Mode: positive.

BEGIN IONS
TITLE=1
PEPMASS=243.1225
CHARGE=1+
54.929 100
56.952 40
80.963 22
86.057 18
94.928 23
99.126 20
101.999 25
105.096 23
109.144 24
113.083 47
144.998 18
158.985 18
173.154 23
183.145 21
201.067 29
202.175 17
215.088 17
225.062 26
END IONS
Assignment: Ion formula probably C12H19O5+. Another ion of the same compound would help confirm this. Some main peaks are unassigned, so the spectrum may be mixed. Eluted at 57 s.

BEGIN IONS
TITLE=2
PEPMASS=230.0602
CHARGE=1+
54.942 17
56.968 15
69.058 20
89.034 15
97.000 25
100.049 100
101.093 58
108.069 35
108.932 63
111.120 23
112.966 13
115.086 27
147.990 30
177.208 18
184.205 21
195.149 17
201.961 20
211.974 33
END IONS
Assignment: Unassigned. Eluted at 54 s.

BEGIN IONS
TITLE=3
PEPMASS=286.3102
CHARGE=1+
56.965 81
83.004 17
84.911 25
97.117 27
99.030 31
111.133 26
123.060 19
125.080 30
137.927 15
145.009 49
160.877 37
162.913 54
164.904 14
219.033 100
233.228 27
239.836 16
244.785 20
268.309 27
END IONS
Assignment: Not annotated. Eluted at 58 s.

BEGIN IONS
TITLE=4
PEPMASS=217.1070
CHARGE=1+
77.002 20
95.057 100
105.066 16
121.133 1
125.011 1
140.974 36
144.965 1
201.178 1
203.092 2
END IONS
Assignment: Ion formula probably C10H17O5+. Another ion of the same compound would help confirm this. Some main peaks are unassigned, so the spectrum may be mixed. Eluted at 53 s.

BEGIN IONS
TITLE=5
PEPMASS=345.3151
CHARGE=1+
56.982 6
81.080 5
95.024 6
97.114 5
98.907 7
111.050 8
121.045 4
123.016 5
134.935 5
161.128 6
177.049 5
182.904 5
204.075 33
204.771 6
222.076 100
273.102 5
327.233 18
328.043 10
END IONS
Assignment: Not annotated. Eluted at 55 s.

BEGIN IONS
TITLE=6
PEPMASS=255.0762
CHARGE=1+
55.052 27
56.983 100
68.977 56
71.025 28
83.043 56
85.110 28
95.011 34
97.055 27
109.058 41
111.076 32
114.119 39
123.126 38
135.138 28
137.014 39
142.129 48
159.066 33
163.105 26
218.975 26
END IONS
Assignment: No confident match or formula. Eluted at 59 s.

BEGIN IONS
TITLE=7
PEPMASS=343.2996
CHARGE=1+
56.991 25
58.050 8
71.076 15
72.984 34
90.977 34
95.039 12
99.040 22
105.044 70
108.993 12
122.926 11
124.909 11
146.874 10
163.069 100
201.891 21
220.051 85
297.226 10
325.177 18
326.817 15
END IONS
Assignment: No confident match or formula. Eluted at 57 s.

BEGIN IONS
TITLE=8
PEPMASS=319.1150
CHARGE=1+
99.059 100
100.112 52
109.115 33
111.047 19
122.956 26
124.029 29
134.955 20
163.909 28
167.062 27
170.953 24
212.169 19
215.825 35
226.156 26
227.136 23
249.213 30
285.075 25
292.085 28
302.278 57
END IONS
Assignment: Not annotated. Eluted at 51 s.

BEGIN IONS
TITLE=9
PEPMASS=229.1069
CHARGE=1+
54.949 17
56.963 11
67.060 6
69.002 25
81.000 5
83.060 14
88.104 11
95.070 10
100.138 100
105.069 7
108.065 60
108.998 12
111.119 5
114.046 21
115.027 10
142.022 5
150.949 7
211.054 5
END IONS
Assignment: Not annotated. Eluted at 52 s.

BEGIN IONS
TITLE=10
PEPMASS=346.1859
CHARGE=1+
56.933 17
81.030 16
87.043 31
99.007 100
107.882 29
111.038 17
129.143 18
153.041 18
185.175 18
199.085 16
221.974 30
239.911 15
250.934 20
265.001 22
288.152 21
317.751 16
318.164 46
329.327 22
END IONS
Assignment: Ion formula probably C16H28NO7+. Some main peaks are unassigned, so the spectrum may be mixed. Eluted at 51 s.

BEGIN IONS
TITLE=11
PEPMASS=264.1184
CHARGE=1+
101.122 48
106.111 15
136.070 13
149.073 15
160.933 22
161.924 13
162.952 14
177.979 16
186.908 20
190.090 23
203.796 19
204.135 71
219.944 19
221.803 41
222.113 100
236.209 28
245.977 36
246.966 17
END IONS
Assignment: Unknown. Eluted at 59 s.

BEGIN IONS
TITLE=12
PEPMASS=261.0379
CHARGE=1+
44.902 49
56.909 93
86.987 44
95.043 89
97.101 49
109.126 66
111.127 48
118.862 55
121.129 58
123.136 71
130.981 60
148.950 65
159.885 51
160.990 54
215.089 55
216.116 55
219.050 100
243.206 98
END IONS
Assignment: Not annotated. Eluted at 54 s.

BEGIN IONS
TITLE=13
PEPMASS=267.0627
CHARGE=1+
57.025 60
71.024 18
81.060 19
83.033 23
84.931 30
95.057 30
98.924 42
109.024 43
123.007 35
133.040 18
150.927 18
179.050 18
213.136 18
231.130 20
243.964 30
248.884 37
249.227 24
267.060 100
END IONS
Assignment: No annotation. Eluted at 58 s.

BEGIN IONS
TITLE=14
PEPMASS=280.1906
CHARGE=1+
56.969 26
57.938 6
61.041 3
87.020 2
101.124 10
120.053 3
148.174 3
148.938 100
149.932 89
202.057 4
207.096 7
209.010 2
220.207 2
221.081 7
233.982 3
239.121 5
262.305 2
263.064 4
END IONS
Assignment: Ion formula probably C16H26NO3+. A better scan would help confirm this. Some main peaks are unassigned, so the spectrum may be mixed. Eluted at 53 s.

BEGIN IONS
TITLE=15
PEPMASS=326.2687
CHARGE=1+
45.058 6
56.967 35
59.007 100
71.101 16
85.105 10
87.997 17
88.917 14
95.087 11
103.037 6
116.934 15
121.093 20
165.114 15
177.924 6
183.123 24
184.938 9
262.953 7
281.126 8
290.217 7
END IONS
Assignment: Ion formula probably C19H36NO3+. Some main peaks are unassigned, so the spectrum may be mixed. Eluted at 59 s.

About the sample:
Species: Homo sapiens
MS platform: Orbitrap Eclipse
Run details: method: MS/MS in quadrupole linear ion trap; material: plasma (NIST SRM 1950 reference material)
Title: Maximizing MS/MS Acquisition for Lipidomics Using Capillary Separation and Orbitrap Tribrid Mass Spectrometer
Tags: lipidomics, nanoLC, tribrid instrument
Accession: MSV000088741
